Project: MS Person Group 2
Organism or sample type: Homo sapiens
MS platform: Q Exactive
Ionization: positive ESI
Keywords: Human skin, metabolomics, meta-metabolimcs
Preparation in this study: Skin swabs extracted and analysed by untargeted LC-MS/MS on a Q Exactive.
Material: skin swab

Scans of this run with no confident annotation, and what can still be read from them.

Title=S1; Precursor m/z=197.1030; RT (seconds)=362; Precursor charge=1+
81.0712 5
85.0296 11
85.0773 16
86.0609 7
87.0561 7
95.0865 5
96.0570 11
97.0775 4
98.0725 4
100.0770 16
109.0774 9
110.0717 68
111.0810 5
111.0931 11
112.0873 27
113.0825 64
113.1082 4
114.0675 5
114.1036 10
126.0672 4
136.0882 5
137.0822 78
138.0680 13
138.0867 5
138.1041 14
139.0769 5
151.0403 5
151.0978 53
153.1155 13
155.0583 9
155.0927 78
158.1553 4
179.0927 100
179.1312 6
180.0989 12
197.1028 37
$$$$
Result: Ion C8H13N4O2+, likely [M+H]+ of C8H12N4O2; structure open.
Fragment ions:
85.0296 = C4H5O2+ loss of C4H8N4
86.0609 = C4H8NO+ loss of C4H5N3O
87.0561 = C3H7N2O+ loss of C5H6N2O
98.0725 = C4H8N3+ loss of C4H5NO2
100.0770 = C5H10NO+ loss of C3H3N3O
110.0717 = C5H8N3+ loss of C3H5NO2
112.0873 = C5H10N3+ loss of C3H3NO2
113.0825 = C4H9N4+ loss of C4H4O2
113.1082 = C6H13N2+ loss of C2N2O2
114.0675 = C4H8N3O+ loss of C4H5NO
114.1036 = C5H12N3+ loss of C3HNO2
126.0672 = C5H8N3O+ loss of C3H5NO
136.0882 = C7H10N3+ loss of CH3NO2
137.0822 = C6H9N4+ loss of C2H4O2
151.0978 = C7H11N4+ loss of CH2O2
155.0927 = C6H11N4O+ loss of C2H2O
179.0927 = C8H11N4O+ loss of H2O
197.1028 = C8H13N4O2+ precursor

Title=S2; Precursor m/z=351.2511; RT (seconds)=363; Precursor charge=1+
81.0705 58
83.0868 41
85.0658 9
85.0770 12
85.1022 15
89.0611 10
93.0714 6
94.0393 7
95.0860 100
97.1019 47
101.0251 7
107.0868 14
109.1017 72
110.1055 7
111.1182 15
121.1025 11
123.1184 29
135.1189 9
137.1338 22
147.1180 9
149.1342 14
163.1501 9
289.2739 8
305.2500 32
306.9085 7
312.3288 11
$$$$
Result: Low-mass fragments fit 147.1180 C11H15+, 137.1338 C10H17+, 121.1025 C9H13+, 109.1017 C8H13+, 97.1019 C7H13+, 95.0860 C7H11+, 85.1022 C6H13+, 85.0770 C4H9N2+, 85.0658 C5H9O+, 81.0705 C6H9+. Formula candidates: C21H35O4+ (score 0.28, explains 59%). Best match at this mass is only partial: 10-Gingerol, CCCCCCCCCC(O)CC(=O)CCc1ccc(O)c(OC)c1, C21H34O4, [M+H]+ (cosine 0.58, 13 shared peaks).

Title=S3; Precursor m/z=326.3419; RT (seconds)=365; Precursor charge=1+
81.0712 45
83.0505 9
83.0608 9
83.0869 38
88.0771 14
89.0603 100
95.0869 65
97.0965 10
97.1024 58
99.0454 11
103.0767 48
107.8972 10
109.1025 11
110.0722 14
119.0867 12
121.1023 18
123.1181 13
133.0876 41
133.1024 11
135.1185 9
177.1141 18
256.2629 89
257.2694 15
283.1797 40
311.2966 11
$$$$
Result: Low-mass fragments fit 123.1181 C9H15+, 121.1023 C9H13+, 119.0867 C9H11+, 109.1025 C8H13+, 89.0603 C4H9O2+, 83.0608 C4H7N2+. No formula scored well. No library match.

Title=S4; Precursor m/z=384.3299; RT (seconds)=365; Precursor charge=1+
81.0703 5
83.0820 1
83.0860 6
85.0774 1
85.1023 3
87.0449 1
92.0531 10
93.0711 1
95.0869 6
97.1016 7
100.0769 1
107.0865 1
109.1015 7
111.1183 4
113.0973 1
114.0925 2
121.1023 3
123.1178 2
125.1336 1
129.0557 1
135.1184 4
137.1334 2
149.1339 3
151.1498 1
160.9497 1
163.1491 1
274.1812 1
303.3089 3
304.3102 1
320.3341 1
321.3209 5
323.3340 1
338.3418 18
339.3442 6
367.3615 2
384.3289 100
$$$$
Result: Low-mass fragments fit 163.1491 C12H19+, 137.1334 C10H17+, 125.1336 C9H17+, 123.1178 C9H15+, 121.1023 C9H13+, 114.0925 C6H12NO+, 109.1015 C8H13+, 107.0865 C8H11+, 100.0769 C5H10NO+, 97.1016 C7H13+, 87.0449 C4H7O2+, 85.1023 C6H13+, 83.0860 C6H11+, 81.0703 C6H9+. Formula candidates: C23H46NOS+ (score 0.26, explains 62%). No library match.

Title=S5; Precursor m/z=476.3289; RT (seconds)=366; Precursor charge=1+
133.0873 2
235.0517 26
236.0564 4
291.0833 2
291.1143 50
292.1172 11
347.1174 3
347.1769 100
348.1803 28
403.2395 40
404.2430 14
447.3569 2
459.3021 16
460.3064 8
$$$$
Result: [M+NH4]+ of C28H43O3P; best candidate, uncertain: bis(2,4-ditert-butylphenyl) hydrogen phosphite, CC(C)(C)c1ccc(OP(O)Oc2ccc(C(C)(C)C)cc2C(C)(C)C)c(C(C)(C)C)c1. Likely class: Benzene and substituted derivatives.
Fragment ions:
235.0517 = C12H12O3P+
291.1143 = C16H20O3P+ loss of C12H27N
347.1769 = C20H28O3P+ loss of C8H19N
403.2395 = C24H36O3P+ loss of C4H11N
459.3021 = C28H44O3P+ loss of NH3
Candidates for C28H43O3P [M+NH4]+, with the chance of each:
bis(2,4-ditert-butylphenyl) hydrogen phosphite, CC(C)(C)c1ccc(OP(O)Oc2ccc(C(C)(C)C)cc2C(C)(C)C)c(C(C)(C)C)c1, p=59%
not listed, p=41%

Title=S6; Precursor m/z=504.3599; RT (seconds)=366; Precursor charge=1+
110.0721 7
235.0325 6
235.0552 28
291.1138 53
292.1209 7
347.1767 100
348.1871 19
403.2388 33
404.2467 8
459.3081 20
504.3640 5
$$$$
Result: Formula candidates: C30H51NO3P+ (score 0.12, explains 85%). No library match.

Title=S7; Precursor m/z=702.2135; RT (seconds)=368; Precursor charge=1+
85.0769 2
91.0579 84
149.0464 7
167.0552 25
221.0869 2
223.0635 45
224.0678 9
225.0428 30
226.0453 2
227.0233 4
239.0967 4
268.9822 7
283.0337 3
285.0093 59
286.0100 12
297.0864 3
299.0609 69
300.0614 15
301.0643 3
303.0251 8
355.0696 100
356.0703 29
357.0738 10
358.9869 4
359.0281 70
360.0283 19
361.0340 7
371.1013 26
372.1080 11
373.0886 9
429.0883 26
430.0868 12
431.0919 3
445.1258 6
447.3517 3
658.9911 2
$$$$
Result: Reads as siloxane background ion.

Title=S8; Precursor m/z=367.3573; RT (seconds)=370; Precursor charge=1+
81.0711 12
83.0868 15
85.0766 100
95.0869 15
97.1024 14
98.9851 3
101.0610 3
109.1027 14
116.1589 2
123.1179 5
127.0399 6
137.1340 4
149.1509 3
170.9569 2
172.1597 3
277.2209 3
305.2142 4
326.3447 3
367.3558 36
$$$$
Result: Low-mass fragments fit 127.0399 C6H7O3+, 123.1179 C9H15+, 97.1024 C7H13+, 85.0766 C4H9N2+. No formula scored well. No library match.

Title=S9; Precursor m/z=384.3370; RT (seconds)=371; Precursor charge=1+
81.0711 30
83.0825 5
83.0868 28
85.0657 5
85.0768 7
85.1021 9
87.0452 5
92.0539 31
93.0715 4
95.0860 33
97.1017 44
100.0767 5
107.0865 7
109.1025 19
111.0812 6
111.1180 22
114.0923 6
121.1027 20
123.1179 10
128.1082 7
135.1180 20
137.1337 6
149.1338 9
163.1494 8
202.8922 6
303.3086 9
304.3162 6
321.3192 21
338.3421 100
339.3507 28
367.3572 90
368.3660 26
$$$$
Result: Low-mass fragments fit 163.1494 C12H19+, 149.1338 C11H17+, 137.1337 C10H17+, 135.1180 C10H15+, 128.1082 C7H14NO+, 123.1179 C9H15+, 114.0923 C6H12NO+, 111.1180 C8H15+, 111.0812 C7H11O+, 107.0865 C8H11+, 100.0767 C5H10NO+, 97.1017 C7H13+, 95.0860 C7H11+, 85.1021 C6H13+, 85.0768 C4H9N2+. No formula scored well. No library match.

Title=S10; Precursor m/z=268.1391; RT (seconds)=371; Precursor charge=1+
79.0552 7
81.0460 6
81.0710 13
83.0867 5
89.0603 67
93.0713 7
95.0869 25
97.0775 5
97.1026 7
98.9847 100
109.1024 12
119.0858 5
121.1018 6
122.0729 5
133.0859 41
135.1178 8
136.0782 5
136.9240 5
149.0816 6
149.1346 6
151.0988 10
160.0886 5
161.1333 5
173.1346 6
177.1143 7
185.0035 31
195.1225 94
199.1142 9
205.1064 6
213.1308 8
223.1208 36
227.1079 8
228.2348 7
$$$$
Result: Best ion formula, uncertain: C10H22NO7+. The call may need more than this one scan.
Fragment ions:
79.0552 = C6H7+ loss of C4H15NO7
81.0710 = C6H9+ loss of C4H13NO7
83.0867 = C6H11+ loss of C4H11NO7
89.0603 = C4H9O2+ loss of C6H13NO5
109.1024 = C8H13+ loss of C2H9NO7
119.0858 = C9H11+ loss of CH11NO7
121.1018 = C9H13+ loss of CH9NO7
133.0859 = C6H13O3+ loss of C4H9NO4
149.0816 = C6H13O4+ loss of C4H9NO3
151.0988 = C9H13NO+•
195.1225 = C8H19O5+ loss of C2H3NO2

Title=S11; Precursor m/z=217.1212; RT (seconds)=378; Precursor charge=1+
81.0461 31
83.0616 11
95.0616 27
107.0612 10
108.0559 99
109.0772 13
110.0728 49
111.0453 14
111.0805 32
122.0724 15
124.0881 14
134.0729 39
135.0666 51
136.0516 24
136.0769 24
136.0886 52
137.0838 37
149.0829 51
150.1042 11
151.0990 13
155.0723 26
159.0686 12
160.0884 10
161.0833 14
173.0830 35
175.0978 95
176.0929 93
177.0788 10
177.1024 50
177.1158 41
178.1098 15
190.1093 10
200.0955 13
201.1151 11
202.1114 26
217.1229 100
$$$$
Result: Mass differences fit NH3 to 200.0955. Low-mass fragments fit 111.0453 C6H7O2+, 109.0772 C6H9N2+. No formula scored well. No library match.

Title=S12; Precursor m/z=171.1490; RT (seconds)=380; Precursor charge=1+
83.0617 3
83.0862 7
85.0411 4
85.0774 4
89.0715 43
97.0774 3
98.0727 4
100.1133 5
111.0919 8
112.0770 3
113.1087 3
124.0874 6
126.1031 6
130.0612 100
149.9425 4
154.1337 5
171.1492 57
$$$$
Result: Best ion formula, uncertain: C9H19N2O+. The call may need more than this one scan.

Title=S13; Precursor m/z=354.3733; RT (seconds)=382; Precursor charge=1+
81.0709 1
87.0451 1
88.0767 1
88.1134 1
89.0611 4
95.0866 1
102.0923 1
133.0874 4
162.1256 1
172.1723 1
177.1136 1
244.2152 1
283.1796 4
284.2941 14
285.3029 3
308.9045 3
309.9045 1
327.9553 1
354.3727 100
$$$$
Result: Likely amylamine-C18:0, CCCCCCCCCCCCCCCCCC(=O)NCCCCC or a close isomer (C23H47NO, [M+H]+). Likely class: Fatty Acyls.
Fragment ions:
81.0709 = C6H9+
88.0767 = C4H10NO+
95.0866 = C7H11+
102.0923 = C5H12NO+
284.2941 = C18H38NO+ loss of C5H10
354.3727 = C23H48NO+ precursor
Candidates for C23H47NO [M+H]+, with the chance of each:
N-(3-methylbutyl)octadecanamide, CCCCCCCCCCCCCCCCCC(=O)NCCC(C)C, p=7%
amylamine-C18:0, CCCCCCCCCCCCCCCCCC(=O)NCCCCC, p=5%
CCCCCCCCCCCCCCCCCC(=O)NCC(C)CC (in silico), p=4%
not listed, p=84%

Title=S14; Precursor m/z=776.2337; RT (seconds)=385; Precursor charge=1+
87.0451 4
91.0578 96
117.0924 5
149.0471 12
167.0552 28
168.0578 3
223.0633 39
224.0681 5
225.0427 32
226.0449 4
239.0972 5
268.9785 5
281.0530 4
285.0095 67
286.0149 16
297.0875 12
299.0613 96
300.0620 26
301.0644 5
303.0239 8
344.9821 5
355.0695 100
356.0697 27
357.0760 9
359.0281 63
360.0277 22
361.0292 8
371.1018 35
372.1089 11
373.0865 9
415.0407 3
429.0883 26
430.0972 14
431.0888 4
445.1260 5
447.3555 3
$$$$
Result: Reads as siloxane background ion.

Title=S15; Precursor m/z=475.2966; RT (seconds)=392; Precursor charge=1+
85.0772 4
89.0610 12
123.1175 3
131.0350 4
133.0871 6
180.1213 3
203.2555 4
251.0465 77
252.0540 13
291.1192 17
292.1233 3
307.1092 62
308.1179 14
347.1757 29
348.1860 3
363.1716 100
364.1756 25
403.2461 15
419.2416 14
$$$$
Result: Ion C28H44O4P+, likely [M+H]+ of C28H43O4P; structure open.
Fragment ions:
251.0465 = C12H12O4P+
252.0540 = C12H13O4P+•
307.1092 = C16H20O4P+ loss of C12H24
308.1179 = C16H21O4P+•
363.1716 = C20H28O4P+ loss of C8H16
Candidates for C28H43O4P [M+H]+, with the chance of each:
bis(2,4-ditert-butylphenyl) hydrogen phosphate, CC(C)(C)c1ccc(OP(=O)(O)Oc2ccc(C(C)(C)C)cc2C(C)(C)C)c(C(C)(C)C)c1, p=30%
bis(2,6-ditert-butylphenyl) hydrogen phosphate, CC(C)(C)c1cccc(C(C)(C)C)c1OP(=O)(O)Oc1c(C(C)(C)C)cccc1C(C)(C)C, p=7%
CC(C)(C)CC(C)(C)c1ccc(OP(=O)(O)Oc2ccc(C(C)(C)CC(C)(C)C)cc2)cc1, p=4%
bis(3,5-ditert-butylphenyl) hydrogen phosphate, CC(C)(C)c1cc(OP(=O)(O)Oc2cc(C(C)(C)C)cc(C(C)(C)C)c2)cc(C(C)(C)C)c1, p=3%
not listed, p=56%

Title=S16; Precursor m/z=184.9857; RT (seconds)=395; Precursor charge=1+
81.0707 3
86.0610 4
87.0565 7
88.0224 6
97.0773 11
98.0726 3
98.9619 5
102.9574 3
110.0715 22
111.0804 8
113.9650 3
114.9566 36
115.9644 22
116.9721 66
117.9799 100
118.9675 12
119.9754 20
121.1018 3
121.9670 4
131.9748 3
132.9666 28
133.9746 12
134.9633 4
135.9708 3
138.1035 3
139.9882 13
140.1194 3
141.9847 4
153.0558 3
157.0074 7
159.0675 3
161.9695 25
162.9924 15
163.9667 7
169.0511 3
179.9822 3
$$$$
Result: Reads as inorganic or metal-containing ion.
